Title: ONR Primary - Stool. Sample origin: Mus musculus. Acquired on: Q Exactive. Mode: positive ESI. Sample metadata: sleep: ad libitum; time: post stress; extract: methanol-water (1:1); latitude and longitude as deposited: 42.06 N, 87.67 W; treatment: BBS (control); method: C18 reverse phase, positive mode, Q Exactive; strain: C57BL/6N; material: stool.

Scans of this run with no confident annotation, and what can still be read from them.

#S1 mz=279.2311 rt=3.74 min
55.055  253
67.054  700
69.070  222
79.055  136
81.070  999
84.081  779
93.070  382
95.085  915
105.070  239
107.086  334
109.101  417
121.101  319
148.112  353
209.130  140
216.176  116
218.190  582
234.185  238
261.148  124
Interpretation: Fragments with one fitting formula: 95.085 C7H11+, 81.070 C6H9+, 67.054 C5H7+. No confident formula. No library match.

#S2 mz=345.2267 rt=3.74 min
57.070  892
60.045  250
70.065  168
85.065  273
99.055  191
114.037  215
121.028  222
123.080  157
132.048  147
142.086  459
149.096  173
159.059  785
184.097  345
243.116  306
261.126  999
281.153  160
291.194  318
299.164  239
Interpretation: Fragments with one fitting formula: 142.086 C7H12NO2+, 85.065 C5H9O+, 57.070 C4H9+. No confident formula. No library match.

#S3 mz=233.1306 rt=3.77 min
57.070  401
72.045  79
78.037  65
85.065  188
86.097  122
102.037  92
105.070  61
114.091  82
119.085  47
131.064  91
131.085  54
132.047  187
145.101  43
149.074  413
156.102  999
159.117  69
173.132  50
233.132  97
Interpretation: Likely formula C10H20N2O2S ([M+H]+, ion C10H21N2O2S+). A better scan would help confirm this. Confidence 0.83.
Chance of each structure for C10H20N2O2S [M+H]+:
CCC(C)C(=O)NCCC(=O)NCCS (in silico) (12%)
something else (88%)

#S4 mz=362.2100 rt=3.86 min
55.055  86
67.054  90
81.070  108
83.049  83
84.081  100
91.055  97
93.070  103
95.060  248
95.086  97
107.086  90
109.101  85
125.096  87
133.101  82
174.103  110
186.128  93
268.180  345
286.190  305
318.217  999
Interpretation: Fragments with one fitting formula: 95.060 C5H7N2+, 93.070 C7H9+, 81.070 C6H9+. No confident formula. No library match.

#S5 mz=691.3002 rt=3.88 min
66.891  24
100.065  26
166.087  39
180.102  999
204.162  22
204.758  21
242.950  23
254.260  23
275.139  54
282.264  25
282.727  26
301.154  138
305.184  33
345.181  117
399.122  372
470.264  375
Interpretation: Formula candidates: C41H43N2O8+ 0.23. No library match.

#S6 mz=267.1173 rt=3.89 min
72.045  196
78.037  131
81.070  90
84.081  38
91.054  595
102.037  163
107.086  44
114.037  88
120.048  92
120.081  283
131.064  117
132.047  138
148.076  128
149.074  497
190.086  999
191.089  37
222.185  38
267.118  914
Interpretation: Fragments with one fitting formula: 120.081 C8H10N+, 91.054 C7H7+, 72.045 C3H6NO+. No confident formula. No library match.

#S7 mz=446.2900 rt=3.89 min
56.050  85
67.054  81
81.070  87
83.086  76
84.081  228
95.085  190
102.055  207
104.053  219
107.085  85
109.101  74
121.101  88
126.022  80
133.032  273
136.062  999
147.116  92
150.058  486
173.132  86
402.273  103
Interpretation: Fragments with one fitting formula: 136.062 C5H6N5+, 102.055 C4H8NO2+, 84.081 C5H10N+. No confident formula. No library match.

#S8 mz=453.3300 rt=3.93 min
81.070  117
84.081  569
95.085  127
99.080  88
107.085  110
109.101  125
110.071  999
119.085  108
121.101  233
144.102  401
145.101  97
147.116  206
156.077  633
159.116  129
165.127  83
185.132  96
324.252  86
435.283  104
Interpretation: Fragments with one fitting formula: 156.077 C6H10N3O2+, 110.071 C5H8N3+, 84.081 C5H10N+. No confident formula. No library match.

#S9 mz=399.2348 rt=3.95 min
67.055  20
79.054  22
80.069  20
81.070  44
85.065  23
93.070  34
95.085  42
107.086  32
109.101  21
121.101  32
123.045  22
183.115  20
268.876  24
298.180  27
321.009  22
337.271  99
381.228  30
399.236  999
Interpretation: Fragments with one fitting formula: 95.085 C7H11+, 93.070 C7H9+, 81.070 C6H9+. No confident formula. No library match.

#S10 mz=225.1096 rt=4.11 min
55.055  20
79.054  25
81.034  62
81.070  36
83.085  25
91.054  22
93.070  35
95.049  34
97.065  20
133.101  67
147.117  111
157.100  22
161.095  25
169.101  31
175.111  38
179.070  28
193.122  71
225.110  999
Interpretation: Fragments with one fitting formula: 83.085 C6H11+, 81.070 C6H9+, 55.055 C4H7+. No confident formula. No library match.

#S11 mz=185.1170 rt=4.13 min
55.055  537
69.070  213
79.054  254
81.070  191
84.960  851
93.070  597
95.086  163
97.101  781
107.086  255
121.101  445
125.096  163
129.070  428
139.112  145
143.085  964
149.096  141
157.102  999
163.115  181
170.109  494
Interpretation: Mass differences fit 2 H2O to 149.096, CH2O2 to 139.112, C2H4O2 to 125.096, CH2O2 + H2O to 121.101. The ion is C10H17O3+. A better scan would help confirm this.

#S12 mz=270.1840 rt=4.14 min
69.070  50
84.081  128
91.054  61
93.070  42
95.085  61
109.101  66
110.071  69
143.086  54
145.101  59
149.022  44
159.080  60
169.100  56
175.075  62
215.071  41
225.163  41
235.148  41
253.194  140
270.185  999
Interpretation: Mass differences fit CH3NO to 225.163. Ion formula probably C18H24NO+. A better scan would help confirm this. Confidence 0.75.

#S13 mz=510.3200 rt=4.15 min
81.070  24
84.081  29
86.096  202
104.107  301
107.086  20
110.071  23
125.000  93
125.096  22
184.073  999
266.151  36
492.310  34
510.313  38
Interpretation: Tentatively the lipid LPC 16:1;O (C24H48NO8P, [M+H]+). Confidence 0.93.

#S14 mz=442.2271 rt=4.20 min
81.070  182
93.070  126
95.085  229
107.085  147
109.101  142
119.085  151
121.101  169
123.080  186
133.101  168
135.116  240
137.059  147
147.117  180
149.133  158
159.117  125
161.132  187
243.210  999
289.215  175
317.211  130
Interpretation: Fragments with one fitting formula: 161.132 C12H17+, 135.116 C10H15+, 95.085 C7H11+. Formula candidates: C18H36NO11+ 0.71. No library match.

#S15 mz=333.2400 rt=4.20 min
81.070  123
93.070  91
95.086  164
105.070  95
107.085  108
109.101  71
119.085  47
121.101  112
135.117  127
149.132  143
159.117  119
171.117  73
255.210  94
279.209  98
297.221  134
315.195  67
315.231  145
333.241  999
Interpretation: Mass differences fit H2O to 315.231, 3 H2O to 279.209. Fragments with one fitting formula: 149.132 C11H17+, 135.117 C10H15+, 95.086 C7H11+. No confident formula. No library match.
